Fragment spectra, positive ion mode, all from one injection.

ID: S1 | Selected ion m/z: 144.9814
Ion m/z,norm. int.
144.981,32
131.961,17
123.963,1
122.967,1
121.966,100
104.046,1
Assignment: Likely inorganic or metal-containing ion. (p = 0.80). Retention time: 9.9 min.

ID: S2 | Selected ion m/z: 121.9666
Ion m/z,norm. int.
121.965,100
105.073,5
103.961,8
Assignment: Likely inorganic or metal-containing ion. A better scan would help confirm this. (p = 0.59). Retention time: 10.2 min.

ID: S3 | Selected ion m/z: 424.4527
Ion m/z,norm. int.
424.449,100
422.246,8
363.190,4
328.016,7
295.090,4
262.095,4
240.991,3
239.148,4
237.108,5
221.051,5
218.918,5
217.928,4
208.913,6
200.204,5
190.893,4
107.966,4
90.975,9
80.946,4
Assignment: Best ion formula, uncertain: C28H58NO+. A better scan would help confirm this. Retention time: 10.0 min.

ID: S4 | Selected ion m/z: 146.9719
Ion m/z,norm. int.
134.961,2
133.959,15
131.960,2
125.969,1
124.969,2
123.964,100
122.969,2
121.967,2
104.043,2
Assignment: Likely inorganic or metal-containing ion. (p = 0.80). Retention time: 10.2 min.

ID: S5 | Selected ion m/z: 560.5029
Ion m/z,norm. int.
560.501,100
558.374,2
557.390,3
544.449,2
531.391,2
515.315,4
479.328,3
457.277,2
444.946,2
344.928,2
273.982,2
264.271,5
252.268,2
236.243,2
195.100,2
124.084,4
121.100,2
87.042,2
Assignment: Best ion formula, uncertain: C36H66NO3+. A better scan would help confirm this. Retention time: 10.0 min.

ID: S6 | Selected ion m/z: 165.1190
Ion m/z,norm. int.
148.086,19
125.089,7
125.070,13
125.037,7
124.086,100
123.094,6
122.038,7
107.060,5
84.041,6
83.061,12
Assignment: No confident formula. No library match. Retention time: 9.9 min.

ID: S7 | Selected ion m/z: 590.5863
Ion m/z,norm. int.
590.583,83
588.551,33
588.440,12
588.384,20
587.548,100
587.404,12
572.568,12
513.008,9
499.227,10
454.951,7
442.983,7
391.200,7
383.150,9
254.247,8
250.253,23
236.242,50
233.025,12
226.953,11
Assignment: Best ion formula, uncertain: C39H76NO2+. Much of the strong signal is not assigned to this ion. Retention time: 10.3 min.

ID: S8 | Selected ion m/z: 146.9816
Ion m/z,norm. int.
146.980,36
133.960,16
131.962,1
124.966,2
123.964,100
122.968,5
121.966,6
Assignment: Likely inorganic or metal-containing ion. (p = 0.80). Retention time: 10.2 min.

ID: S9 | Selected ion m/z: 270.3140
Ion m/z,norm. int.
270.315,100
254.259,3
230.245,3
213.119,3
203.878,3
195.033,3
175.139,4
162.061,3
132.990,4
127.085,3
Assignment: Best ion formula, uncertain: C18H40N+. A better scan would help confirm this. Retention time: 9.9 min.

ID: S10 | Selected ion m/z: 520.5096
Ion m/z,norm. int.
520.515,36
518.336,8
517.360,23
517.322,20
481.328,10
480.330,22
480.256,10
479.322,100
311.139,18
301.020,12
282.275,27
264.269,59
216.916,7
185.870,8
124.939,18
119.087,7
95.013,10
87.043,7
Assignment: Best ion formula, uncertain: C34H66NO2+. Much of the strong signal is not assigned to this ion. Retention time: 9.9 min.

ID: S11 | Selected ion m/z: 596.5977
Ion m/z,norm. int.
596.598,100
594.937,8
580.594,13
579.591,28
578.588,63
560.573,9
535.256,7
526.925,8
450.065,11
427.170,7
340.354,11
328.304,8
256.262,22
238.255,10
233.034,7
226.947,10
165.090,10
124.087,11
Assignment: Tentatively the lipid Cer 38:0;O2 (C38H77NO3, [M+H]+). Retention time: 10.2 min.

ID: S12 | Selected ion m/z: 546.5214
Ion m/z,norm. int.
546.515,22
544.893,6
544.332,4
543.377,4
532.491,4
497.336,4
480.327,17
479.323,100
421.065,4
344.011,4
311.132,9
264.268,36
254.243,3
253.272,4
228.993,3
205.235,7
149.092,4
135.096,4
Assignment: Composition C36H68NO2+; not identified further. A better scan would help confirm this. Much of the strong signal is not assigned to this ion. Retention time: 10.1 min.

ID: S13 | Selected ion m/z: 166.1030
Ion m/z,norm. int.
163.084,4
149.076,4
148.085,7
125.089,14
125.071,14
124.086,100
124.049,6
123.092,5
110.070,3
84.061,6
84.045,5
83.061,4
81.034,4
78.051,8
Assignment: No confident formula. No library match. Retention time: 9.9 min.

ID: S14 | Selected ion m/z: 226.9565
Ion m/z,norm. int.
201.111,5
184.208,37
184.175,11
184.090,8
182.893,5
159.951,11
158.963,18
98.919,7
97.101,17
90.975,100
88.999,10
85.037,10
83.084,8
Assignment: Likely inorganic or metal-containing ion. A better scan would help confirm this. (p = 0.77). Retention time: 10.3 min.

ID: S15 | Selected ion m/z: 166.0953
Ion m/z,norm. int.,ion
166.096,100,C8H12N3O+ precursor
148.087,19,C8H10N3+
142.969,5,
126.069,3,
125.084,7,
124.087,88,C6H10N3+
108.079,4,
83.059,5,
Assignment: Ion C8H12N3O+, likely [M+H]+ of C8H11N3O; structure open. (p = 0.87). Retention time: 10.2 min.
Possible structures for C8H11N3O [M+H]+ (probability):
CC(=O)Nc1ccc(C)c(N)n1 (in silico) 8%
CC(=O)Nc1cc(C)cc(N)n1 (in silico) 4%
CC(=O)Nc1nc(N)ccc1C (in silico) 3%
other 85%

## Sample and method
Sample origin: Homo sapiens
Mass spectrometer: maXis
Study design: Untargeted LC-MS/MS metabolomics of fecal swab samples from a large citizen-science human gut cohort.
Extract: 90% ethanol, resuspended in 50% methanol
Clinical group: unhealthy (not otherwise specified)
Material: feces
Study: AmericanGut3K dataset
Repository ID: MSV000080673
